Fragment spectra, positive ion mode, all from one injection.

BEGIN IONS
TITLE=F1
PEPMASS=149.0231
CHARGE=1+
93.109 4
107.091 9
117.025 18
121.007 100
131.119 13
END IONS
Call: Ion formula probably C8H5O3+. A better scan would help confirm this. Much of the strong signal is not assigned to this ion. Eluted at 0.7 min.

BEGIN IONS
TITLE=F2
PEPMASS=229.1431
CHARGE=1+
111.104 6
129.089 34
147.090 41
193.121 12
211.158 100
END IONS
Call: Ion formula probably C12H21O4+. A better scan would help confirm this. Much of the strong signal is not assigned to this ion. Eluted at 0.7 min.

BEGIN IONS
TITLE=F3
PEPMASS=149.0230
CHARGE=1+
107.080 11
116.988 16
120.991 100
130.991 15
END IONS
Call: Ion formula probably C8H5O3+. A better scan would help confirm this. (p = 0.64). Eluted at 0.7 min.

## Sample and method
MS platform: LTQ Orbitrap Velos (Thermo Scientific)
Study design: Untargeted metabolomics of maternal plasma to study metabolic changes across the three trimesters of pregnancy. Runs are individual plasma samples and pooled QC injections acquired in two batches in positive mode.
Run type: pooled QC
Title: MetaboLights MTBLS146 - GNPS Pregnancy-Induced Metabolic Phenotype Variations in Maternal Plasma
